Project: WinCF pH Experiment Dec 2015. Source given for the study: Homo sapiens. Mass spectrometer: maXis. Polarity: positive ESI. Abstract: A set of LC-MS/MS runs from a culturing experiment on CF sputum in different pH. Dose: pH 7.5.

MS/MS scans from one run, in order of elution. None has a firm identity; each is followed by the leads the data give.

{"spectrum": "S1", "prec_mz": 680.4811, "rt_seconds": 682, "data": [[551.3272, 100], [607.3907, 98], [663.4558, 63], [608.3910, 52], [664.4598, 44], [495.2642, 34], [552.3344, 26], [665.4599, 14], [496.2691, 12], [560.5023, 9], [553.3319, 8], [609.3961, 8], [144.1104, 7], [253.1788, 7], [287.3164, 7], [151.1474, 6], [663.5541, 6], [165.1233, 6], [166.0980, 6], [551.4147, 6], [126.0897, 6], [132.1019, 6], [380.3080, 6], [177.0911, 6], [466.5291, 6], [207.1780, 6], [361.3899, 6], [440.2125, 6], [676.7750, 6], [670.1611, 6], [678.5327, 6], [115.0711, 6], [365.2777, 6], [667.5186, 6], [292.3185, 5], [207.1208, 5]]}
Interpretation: [M+NH4]+ of C42H63O4P, probably Tris(2,4-di-tert-butylphenyl)phosphate, CC(C)(C)c1ccc(OP(=O)(Oc2ccc(C(C)(C)C)cc2C(C)(C)C)Oc2ccc(C(C)(C)C)cc2C(C)(C)C)c(C(C)(C)C)c1. Class: Organic phosphoric acids and derivatives. (p = 0.77).
Assigned peaks: 151.1474 C11H19+; 365.2777 C19H42O4P+; 495.2642 C30H40O4P+; 551.3272 C34H48O4P+; 552.3344 C34H49O4P+•; 607.3907 C38H56O4P+ (loss of C4H11N); 663.4558 C42H64O4P+ (loss of NH3); 664.4598 C42H65O4P+•
Candidates for C42H63O4P [M+NH4]+, with the chance of each: 0.77 Tris(2,4-di-tert-butylphenyl)phosphate, CC(C)(C)c1ccc(OP(=O)(Oc2ccc(C(C)(C)C)cc2C(C)(C)C)Oc2ccc(C(C)(C)C)cc2C(C)(C)C)c(C(C)(C)C)c1; 0.23 none of these

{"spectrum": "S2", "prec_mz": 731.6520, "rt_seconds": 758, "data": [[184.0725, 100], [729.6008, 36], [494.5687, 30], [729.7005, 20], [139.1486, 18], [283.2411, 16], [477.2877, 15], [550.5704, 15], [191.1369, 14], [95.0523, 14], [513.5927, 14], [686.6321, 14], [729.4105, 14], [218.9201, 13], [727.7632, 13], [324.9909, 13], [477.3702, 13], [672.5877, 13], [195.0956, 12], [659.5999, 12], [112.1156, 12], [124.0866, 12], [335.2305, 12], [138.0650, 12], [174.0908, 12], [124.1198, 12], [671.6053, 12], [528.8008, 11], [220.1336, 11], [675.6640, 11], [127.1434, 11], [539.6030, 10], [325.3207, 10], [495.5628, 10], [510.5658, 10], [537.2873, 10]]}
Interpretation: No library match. Formula: undetermined. Neutral losses: CH3NO to 686.6321. By mass alone: 139.1486 C10H19+.

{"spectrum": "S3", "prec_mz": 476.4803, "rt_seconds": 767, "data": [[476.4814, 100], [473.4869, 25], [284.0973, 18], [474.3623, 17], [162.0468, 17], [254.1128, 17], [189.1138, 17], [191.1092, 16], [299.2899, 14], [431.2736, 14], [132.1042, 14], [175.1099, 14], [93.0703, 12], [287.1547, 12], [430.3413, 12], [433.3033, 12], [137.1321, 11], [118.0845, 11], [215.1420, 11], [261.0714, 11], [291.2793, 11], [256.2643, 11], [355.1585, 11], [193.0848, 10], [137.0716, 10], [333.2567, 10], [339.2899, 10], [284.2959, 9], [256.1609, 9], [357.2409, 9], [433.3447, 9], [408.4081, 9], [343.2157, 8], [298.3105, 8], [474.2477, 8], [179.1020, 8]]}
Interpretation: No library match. Formula: undetermined. By mass alone: 137.1321 C10H17+, 93.0703 C7H9+.

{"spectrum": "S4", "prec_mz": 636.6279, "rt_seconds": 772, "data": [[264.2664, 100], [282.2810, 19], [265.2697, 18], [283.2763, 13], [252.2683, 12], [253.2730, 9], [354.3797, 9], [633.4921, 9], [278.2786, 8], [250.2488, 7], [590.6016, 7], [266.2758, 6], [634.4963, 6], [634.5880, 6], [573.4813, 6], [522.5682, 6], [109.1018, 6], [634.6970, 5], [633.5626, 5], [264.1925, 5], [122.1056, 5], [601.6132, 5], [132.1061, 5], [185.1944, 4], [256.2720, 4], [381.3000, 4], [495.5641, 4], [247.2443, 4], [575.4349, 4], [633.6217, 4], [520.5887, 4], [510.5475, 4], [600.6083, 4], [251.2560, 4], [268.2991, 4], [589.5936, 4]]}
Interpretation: Likely the lipid Cer 41:1;O2 (C41H81NO3, [M+H]+). (p = 0.74).
Assigned peaks: 109.1018 C8H13+; 252.2683 C17H34N+; 264.2664 C18H34N+; 600.6083 C41H78NO+ (loss of 2 H2O)

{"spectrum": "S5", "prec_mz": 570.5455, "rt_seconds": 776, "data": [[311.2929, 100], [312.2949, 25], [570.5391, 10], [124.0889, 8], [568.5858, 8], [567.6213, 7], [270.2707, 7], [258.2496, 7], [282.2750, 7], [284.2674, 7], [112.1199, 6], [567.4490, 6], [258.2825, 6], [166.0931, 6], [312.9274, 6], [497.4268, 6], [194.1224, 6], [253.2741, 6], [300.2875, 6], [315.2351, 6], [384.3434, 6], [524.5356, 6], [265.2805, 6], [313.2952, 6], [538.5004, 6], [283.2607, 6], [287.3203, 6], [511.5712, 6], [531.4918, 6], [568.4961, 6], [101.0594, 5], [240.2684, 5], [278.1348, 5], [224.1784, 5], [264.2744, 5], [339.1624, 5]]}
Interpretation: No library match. Formula candidates: C35H72NO4+ (score 0.22, explains 33%).

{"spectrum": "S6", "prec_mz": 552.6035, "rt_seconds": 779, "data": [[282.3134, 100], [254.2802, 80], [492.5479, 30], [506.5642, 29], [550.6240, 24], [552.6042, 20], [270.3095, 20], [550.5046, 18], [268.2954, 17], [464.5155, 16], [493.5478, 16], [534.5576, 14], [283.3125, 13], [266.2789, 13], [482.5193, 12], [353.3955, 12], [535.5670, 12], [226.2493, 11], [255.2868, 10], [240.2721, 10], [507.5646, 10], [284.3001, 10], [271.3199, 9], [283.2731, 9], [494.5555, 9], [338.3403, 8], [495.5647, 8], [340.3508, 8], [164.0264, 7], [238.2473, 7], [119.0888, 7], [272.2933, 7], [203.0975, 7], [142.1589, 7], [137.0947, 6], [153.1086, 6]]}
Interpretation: Best ion formula, uncertain: C37H78NO+. Some main peaks are unassigned, so the spectrum may be mixed.

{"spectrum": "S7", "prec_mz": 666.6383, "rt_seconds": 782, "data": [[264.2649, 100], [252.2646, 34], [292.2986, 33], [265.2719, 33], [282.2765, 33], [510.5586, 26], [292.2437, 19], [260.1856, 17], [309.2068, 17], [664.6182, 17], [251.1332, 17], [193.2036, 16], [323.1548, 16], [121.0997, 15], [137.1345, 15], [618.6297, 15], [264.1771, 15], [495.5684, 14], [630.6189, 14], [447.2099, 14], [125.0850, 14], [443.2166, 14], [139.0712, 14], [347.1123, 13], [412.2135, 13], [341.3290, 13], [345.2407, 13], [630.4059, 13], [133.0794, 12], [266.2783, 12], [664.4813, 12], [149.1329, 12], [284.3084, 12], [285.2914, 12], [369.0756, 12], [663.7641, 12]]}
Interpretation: Best ion formula, uncertain: C42H84NO4+. A better scan would help confirm this. Some main peaks are unassigned, so the spectrum may be mixed.

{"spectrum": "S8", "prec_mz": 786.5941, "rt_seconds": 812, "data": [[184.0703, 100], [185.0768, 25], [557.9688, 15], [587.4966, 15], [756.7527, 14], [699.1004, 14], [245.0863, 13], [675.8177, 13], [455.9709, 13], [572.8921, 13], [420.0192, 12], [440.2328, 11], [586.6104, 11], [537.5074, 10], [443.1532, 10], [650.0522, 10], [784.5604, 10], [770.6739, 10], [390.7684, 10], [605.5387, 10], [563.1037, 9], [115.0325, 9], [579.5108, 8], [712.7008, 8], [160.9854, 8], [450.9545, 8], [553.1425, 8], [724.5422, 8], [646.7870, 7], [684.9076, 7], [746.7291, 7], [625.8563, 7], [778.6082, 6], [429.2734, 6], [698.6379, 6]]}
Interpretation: Best ion formula, uncertain: C44H85NO8P+.
